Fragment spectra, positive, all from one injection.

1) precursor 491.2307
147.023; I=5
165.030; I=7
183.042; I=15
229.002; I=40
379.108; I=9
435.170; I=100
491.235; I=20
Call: Tentative composition C23H41O7P2+. Eluted at 117 s.
Fragment ions: 491.235: C23H41O7P2+ precursor; 435.170: C19H33O7P2+ (C4H8 lost); 379.108: C15H25O7P2+; 229.002: C5H11O6P2+; 165.030: C5H10O4P+

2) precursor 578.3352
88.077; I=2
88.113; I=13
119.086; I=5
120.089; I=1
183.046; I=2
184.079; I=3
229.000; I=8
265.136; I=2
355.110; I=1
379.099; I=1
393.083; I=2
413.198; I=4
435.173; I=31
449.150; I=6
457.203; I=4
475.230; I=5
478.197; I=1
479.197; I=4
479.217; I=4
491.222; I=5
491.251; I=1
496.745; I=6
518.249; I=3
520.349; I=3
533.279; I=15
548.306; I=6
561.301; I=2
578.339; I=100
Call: Mass differences fit C2H7N to 533.279. Low-mass fragments fit 119.086 C9H11+, 88.113 C5H14N+, 88.077 C4H10NO+. Eluted at 117 s.

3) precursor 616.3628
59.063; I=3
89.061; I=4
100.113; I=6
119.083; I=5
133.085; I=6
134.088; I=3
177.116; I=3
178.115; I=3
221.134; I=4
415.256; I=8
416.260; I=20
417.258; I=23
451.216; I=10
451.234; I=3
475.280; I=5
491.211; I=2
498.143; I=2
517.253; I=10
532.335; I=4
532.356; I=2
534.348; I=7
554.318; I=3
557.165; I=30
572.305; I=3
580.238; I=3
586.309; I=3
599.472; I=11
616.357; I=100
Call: Low-mass fragments fit 100.113 C6H14N+, 89.061 C4H9O2+. Eluted at 118 s.

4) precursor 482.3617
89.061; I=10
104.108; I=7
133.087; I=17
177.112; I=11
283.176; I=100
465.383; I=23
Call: Tentative composition C24H53NO6P+. Eluted at 119 s.

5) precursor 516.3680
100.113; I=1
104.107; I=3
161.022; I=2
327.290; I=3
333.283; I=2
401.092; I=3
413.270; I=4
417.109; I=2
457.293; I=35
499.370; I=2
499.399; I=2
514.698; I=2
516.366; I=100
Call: Mass differences fit C3H9N to 457.293. Low-mass fragments fit 104.107 C5H14NO+. Formula candidates: C31H50NO5+ (score 0.41, explains 56%). Eluted at 119 s.

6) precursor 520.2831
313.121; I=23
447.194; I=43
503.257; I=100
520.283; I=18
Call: Mass differences fit NH3 to 503.257. Formula candidates: C27H42N3O5S+ (score 0.21, explains 97%); C28H43NO6P+ (score 0.16, explains 97%); C30H38N3O5+ (score 0.15, explains 97%). Eluted at 123 s.

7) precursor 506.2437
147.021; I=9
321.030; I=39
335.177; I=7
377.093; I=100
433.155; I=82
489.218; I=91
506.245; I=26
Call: Likely formula C23H38O7P2 ([M+NH4]+, ion C23H42NO7P2+). Eluted at 124 s.
Fragment ions: 506.245: C23H42NO7P2+ precursor; 489.218: C23H39O7P2+ (NH3 lost); 433.155: C19H31O7P2+ (C4H11N lost); 377.093: C15H23O7P2+; 321.030: C11H15O7P2+; 147.021: C5H8O3P+
Structure candidates for C23H38O7P2 [M+NH4]+, most likely first: 18% CC(C)(C)c1cc(C(C)(C)C)c(OP2OCC3(CO2)COP(=O)(O)OC3)c(C(C)(C)C)c1 (in silico); 82% none of these

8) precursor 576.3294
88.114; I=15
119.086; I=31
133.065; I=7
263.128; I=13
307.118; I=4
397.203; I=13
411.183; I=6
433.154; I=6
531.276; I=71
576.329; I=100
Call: Low-mass fragments fit 119.086 C9H11+, 88.114 C5H14N+. Eluted at 125 s.

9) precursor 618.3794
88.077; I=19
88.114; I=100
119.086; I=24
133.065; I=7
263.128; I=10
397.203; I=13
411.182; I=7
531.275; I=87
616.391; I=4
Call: Low-mass fragments fit 119.086 C9H11+, 88.077 C4H10NO+. Eluted at 126 s.

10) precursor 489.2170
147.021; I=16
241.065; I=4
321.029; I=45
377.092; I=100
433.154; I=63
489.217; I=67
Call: Tentative composition C23H39O7P2+. Another ion of the same compound would help confirm this. Eluted at 127 s.
Fragment ions: 489.217: C23H39O7P2+ precursor; 433.154: C19H31O7P2+ (C4H8 lost); 377.092: C15H23O7P2+; 321.029: C11H15O7P2+; 147.021: C5H8O3P+

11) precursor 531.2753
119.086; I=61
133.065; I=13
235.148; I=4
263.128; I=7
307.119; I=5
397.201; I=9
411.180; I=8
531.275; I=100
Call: Tentative composition C33H39O6+. Another ion of the same compound would help confirm this. Eluted at 127 s.
Fragment ions: 531.275: C33H39O6+ precursor; 411.180: C24H27O6+; 397.201: C24H29O5+; 307.119: C16H19O6+; 263.128: C15H19O4+; 235.148: C18H19+; 133.065: C9H9O+; 119.086: C9H11+

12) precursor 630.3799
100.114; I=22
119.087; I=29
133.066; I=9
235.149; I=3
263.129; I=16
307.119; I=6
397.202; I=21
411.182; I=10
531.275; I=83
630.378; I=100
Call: Low-mass fragments fit 119.087 C9H11+, 100.114 C6H14N+. Formula candidates: C39H52NO6+ (score 0.12, explains 95%). Eluted at 127 s.

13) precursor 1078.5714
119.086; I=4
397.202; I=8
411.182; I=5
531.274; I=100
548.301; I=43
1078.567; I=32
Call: Tentative composition C66H80NO12+. Another ion of the same compound would help confirm this. Some main peaks are unassigned, so the spectrum may be mixed. Eluted at 128 s.

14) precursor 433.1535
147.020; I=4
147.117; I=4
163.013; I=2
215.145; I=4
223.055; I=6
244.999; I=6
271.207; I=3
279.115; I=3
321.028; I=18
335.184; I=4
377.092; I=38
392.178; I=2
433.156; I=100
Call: Tentative composition C19H31O7P2+. Eluted at 129 s.
Fragment ions: 433.156: C19H31O7P2+ precursor; 377.092: C15H23O7P2+ (C4H8 lost); 321.028: C11H15O7P2+; 244.999: C5H11O7P2+; 215.145: C15H19O+; 147.117: C11H15+; 147.020: C5H8O3P+
Structure candidates for C19H30O7P2 [M+H]+, most likely first: 16% CC(C)(C)c1ccc(OP2(=O)OCC3(COP(=O)(O)C3)CO2)c(C(C)(C)C)c1 (in silico); 84% none of these

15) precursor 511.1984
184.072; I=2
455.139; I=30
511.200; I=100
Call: Likely formula C23H38O7P2 ([M+Na]+, ion C23H38NaO7P2+). Another ion of the same compound would help confirm this. Eluted at 130 s.
Fragment ions: 511.200: C23H38NaO7P2+ precursor; 455.139: C19H30NaO7P2+ (C4H8 lost)

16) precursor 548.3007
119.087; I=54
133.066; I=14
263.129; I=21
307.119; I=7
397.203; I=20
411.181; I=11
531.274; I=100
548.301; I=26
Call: Likely formula C33H38O6 ([M+NH4]+, ion C33H42NO6+). Eluted at 130 s.
Fragment ions: 548.301: C33H42NO6+ precursor; 531.274: C33H39O6+ (NH3 lost); 411.181: C24H27O6+; 397.203: C24H29O5+; 307.119: C16H19O6+; 263.129: C15H19O4+; 133.066: C9H9O+; 119.087: C9H11+

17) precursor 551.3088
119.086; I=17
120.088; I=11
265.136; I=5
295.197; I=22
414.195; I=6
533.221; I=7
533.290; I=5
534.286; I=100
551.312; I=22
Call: Mass differences fit NH3 to 534.286. Low-mass fragments fit 119.086 C9H11+. Eluted at 130 s.

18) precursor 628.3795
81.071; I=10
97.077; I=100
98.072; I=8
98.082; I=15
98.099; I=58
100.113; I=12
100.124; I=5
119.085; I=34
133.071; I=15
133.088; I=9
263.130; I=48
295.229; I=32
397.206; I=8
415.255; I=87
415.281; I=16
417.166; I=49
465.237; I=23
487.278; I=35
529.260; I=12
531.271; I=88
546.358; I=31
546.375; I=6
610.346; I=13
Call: Low-mass fragments fit 100.113 C6H14N+, 97.077 C5H9N2+, 81.071 C6H9+. Eluted at 130 s.

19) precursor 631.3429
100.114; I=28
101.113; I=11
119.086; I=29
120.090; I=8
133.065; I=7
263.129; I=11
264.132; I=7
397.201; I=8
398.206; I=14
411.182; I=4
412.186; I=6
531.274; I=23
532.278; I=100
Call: Low-mass fragments fit 119.086 C9H11+, 100.114 C6H14N+. Eluted at 130 s.

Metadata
Organism or sample type: Homo sapiens
This injection: clinical group: healthy control; treatment: peak exercise; method: reversed-phase LC-MS, positive mode, QTOF; material: plasma
Study: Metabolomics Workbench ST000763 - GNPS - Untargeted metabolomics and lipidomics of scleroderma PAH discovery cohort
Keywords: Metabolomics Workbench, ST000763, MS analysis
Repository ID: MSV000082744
